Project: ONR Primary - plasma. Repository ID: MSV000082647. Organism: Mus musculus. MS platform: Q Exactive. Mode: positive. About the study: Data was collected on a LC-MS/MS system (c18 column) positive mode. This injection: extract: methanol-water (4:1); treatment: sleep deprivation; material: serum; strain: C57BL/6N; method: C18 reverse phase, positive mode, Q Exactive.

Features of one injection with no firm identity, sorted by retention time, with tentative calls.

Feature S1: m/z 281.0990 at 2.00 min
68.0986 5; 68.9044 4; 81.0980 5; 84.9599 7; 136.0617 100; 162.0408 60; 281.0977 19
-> C10H13N6O4+; most likely C10H12N6O4 as [M+H]+. No structure assigned.
Ranked candidates for C10H12N6O4 [M+H]+: 3-hydroxy-2-(7H-purin-6-ylcarbamoylamino)butanoic acid, CC(O)C(NC(=O)Nc1ncnc2nc[nH]c12)C(=O)O: 11%; something else: 89%
Annotated peaks: m/z 136.0617 C5H6N5+; m/z 162.0408 C6H4N5O+; m/z 281.0977 C10H13N6O4+ (precursor)

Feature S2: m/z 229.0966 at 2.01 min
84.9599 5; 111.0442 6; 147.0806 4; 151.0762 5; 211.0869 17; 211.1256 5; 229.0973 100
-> C13H13N2O2+; most likely C13H12N2O2 as [M+H]+. No structure assigned.
Ranked candidates for C13H12N2O2 [M+H]+: 3-[(2-acetyl-3-oxobut-1-en-1-yl)amino]benzonitrile, CC(=O)C(=CNc1cccc(C#N)c1)C(C)=O: 38%; 4-[(2-acetyl-3-oxobut-1-en-1-yl)amino]benzonitrile, CC(=O)C(=CNc1ccc(C#N)cc1)C(C)=O: 5%; something else: 57%
Annotated peaks: m/z 111.0442 C6H7O2+; m/z 147.0806 C10H11O+; m/z 151.0762 C9H11O2+; m/z 211.0869 C13H11N2O+; m/z 229.0973 C13H13N2O2+ (precursor)

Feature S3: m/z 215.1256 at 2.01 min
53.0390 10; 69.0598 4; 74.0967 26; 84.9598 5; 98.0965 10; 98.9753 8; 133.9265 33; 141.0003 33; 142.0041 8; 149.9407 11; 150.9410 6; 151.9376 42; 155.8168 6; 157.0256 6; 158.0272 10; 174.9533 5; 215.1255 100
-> Fragments with one fitting formula: 98.0965 C6H12N+, 74.0967 C4H12N+.

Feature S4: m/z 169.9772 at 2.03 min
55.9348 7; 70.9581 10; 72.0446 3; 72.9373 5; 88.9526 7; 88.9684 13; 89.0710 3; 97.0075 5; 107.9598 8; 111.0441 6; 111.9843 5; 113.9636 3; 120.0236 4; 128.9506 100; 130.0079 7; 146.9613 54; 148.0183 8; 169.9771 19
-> Reads as inorganic or metal-containing ion.

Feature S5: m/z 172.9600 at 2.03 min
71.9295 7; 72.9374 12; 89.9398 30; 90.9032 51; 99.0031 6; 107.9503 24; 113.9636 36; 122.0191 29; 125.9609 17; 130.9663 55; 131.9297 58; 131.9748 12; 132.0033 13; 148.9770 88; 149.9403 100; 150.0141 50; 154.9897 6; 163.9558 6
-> Reads as inorganic or metal-containing ion.

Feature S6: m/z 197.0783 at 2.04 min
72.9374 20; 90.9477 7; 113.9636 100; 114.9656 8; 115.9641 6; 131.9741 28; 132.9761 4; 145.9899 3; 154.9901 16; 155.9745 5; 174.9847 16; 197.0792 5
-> Reads as inorganic or metal-containing ion.

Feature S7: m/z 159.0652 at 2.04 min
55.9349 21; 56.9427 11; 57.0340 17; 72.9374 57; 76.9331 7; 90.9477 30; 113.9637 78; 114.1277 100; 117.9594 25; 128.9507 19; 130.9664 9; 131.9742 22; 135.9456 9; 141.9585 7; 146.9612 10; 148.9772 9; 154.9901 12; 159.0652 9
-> Ion formula probably C7H11O4+. This spectrum alone may not be enough to confirm it. Much of the strong signal is not assigned to this ion.

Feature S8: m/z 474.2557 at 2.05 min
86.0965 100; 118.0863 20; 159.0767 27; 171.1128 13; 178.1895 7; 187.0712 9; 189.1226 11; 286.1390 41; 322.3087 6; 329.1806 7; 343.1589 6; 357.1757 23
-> Tentatively CC(C)CC(N)C(=O)NC(C)C(=O)NCC(=O)NC(CC(=O)O)C(=O)NC(C(=O)O)C(C)C or a related isomer (C20H35N5O8, [M+H]+). Class: Polypeptides.
Annotated peaks: m/z 86.0965 C5H12N+; m/z 118.0863 C5H12NO2+; m/z 159.0767 C6H11N2O3+; m/z 171.1128 C8H15N2O2+; m/z 187.0712 C7H11N2O4+; m/z 189.1226 C8H17N2O3+; m/z 286.1390 C12H20N3O5+; m/z 357.1757 C15H25N4O6+

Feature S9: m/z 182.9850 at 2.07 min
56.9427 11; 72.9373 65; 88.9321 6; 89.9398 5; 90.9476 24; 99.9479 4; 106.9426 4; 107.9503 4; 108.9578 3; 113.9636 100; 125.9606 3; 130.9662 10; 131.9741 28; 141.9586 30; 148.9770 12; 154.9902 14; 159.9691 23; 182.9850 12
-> Reads as inorganic or metal-containing ion.

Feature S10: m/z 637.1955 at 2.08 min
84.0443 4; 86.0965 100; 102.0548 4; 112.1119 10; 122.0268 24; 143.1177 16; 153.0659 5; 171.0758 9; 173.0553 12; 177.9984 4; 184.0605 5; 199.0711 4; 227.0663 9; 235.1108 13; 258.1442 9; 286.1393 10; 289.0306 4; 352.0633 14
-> C23H37N6O11S2+; most likely C23H36N6O11S2 as [M+H]+. No structure assigned.
Annotated peaks: m/z 84.0443 C4H6NO+; m/z 86.0965 C5H12N+; m/z 102.0548 C4H8NO2+; m/z 112.1119 C7H14N+; m/z 122.0268 C3H8NO2S+; m/z 143.1177 C7H15N2O+; m/z 153.0659 C7H9N2O2+; m/z 171.0758 C7H11N2O3+; m/z 173.0553 C6H9N2O4+; m/z 184.0605 C8H10NO4+; m/z 199.0711 C8H11N2O4+; m/z 258.1442 C11H20N3O4+; m/z 286.1393 C12H20N3O5+

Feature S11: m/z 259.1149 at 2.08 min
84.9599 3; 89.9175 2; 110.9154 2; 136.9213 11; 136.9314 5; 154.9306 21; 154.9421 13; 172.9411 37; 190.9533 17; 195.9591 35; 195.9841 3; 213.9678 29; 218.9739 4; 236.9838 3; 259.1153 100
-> Reads as inorganic or metal-containing ion.

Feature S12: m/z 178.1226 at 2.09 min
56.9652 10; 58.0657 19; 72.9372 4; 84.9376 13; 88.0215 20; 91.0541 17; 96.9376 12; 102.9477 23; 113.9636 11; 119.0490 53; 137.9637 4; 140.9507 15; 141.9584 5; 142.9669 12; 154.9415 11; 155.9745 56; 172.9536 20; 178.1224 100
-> Ion formula C11H16NO+; adduct and structure open. This scan alone may not settle the call. Much of the strong signal is not assigned to this ion.

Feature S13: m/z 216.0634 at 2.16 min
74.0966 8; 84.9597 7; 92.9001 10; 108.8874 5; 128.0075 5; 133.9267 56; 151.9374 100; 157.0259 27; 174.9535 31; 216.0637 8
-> Ion formula C10H11NNaO3+; adduct and structure open. This ion alone may not settle the call. Much of the strong signal is not assigned to this ion.

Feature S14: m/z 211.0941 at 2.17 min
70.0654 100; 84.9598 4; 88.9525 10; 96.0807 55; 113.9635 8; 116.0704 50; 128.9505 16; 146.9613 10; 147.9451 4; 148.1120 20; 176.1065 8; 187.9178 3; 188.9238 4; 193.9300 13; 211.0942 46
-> Reads as inorganic or metal-containing ion. This scan alone may not settle the call.

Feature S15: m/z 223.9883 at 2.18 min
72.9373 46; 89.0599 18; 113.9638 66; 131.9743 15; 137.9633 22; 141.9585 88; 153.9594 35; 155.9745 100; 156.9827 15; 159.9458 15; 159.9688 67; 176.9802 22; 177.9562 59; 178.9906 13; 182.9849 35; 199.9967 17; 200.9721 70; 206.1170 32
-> Reads as inorganic or metal-containing ion.
